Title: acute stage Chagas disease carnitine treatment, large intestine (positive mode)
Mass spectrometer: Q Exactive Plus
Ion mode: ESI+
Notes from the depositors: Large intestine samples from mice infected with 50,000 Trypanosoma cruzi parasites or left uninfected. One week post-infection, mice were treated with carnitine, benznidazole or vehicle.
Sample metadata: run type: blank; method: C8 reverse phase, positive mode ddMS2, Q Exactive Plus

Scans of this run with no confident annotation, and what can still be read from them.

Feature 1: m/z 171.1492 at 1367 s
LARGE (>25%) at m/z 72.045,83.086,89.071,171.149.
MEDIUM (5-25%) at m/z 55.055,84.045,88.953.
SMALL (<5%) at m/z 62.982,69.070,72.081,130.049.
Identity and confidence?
Tentatively 3-Cyclohexyl-1,1-dimethylurea, CN(C)C(=O)NC1CCCCC1 (C9H18N2O, [M+H]+).
Assigned peaks: 55.055 = C4H7+; 72.045 = C3H6NO+; 83.086 = C6H11+; 84.045 = C4H6NO+; 89.071 = C3H9N2O+; 171.149 = C9H19N2O+ precursor
Structure candidates for C9H18N2O [M+H]+, most likely first: 3-Cyclohexyl-1,1-dimethylurea, CN(C)C(=O)NC1CCCCC1, p=0.55; something else, p=0.45

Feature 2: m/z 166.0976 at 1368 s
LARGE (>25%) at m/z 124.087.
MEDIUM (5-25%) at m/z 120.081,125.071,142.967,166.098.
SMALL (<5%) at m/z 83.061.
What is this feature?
Ion C8H12N3O+, likely [M+H]+ of C8H11N3O; structure open. Class: Organonitrogen compounds.
Assigned peaks: 124.087 = C6H10N3+; 125.071 = C6H9N2O+; 166.098 = C8H12N3O+ precursor

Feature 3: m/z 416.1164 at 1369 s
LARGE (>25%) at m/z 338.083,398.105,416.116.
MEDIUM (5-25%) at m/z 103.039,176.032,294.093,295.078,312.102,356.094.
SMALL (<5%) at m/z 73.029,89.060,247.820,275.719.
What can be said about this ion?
Ion C15H23NNaO11+, likely [M+Na]+ of C15H23NO11; structure open.

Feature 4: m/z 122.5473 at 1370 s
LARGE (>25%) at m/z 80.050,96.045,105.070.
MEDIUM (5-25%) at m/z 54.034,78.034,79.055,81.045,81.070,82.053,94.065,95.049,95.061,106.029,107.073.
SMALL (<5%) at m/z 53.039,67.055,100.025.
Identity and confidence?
No formula scored well. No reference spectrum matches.

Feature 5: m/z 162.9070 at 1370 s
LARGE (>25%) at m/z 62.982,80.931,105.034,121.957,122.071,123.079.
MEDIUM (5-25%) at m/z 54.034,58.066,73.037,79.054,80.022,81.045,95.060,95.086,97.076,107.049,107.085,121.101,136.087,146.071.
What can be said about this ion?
No formula scored well. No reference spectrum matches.

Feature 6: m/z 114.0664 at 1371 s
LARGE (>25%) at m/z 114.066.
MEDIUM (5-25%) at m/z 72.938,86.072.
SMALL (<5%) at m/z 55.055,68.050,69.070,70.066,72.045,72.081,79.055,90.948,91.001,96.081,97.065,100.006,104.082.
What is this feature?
[M+H]+ of C4H7N3O; a weak lead is Creatinine, CN1CC(=O)NC1=N or something close to it.

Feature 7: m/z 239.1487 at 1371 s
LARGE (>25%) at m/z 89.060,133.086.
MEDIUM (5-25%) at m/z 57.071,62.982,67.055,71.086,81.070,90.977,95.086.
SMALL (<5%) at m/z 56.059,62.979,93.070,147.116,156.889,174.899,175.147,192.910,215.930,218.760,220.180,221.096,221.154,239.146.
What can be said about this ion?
[M+H]+ of C10H22O6; probably pentaethylene glycol, OCCOCCOCCOCCOCCO or a near isomer. Class: Organooxygen compounds.
Assigned peaks: 57.071 = C4H9+; 67.055 = C5H7+; 71.086 = C5H11+; 81.070 = C6H9+; 89.060 = C4H9O2+; 95.086 = C7H11+; 133.086 = C6H13O3+
Structure candidates for C10H22O6 [M+H]+, most likely first: pentaethylene glycol, OCCOCCOCCOCCOCCO, p=0.43; something else, p=0.57

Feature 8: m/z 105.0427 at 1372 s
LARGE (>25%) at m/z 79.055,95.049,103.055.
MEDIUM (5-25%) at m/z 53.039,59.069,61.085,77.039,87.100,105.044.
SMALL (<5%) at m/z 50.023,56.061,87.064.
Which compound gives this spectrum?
No formula scored well. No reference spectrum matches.

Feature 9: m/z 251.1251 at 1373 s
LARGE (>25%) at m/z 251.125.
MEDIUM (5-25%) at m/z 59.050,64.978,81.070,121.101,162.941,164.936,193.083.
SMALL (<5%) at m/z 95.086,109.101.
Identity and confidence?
Ion C12H20NaO4+, likely [M+Na]+ of C12H20O4; structure open.
Assigned peaks: 59.050 = C3H7O+; 81.070 = C6H9+; 95.086 = C7H11+; 109.101 = C8H13+; 121.101 = C9H13+; 193.083 = C9H14NaO3+; 251.125 = C12H20NaO4+ precursor

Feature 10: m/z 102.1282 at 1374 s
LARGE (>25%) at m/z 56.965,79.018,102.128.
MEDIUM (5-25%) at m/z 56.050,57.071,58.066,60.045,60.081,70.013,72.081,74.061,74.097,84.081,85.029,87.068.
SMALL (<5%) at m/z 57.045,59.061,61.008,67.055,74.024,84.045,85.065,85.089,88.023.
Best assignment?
Mass differences fit C2H4 to 74.097, C3H6 to 60.081, C2H7N to 57.071. No formula scored well. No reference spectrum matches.

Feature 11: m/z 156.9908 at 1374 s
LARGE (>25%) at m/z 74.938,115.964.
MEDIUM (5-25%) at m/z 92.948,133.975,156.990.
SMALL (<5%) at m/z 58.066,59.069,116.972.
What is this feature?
Likely inorganic or metal-containing ion.

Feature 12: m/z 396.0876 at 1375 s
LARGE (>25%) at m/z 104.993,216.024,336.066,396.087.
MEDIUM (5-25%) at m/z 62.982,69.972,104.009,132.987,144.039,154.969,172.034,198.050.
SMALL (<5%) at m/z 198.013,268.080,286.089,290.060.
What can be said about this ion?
Mass differences fit C2H4O2 to 336.066, C6H12O6 to 216.024. No formula scored well. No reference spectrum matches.

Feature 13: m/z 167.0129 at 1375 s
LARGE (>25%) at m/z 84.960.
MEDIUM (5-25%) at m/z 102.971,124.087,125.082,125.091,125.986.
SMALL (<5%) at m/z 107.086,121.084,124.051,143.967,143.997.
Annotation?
Likely inorganic or metal-containing ion.

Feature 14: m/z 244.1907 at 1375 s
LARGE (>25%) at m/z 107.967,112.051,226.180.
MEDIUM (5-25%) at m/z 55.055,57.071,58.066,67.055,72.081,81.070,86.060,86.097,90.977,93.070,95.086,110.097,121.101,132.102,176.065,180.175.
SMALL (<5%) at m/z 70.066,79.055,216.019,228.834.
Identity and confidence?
Ion formula C13H26NO3+; adduct and structure open.

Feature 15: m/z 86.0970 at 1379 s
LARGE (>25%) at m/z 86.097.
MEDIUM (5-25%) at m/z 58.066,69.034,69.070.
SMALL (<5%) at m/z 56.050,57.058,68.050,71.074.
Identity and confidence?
Mass differences fit NH3 to 69.070, C2H4 to 58.066. No formula scored well. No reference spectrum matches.

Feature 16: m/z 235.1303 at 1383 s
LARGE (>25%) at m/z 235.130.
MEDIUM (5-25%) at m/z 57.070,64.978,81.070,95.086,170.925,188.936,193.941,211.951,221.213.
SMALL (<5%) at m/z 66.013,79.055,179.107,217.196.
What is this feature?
Ion formula probably C12H20NaO3+. The call may need more than this one scan.
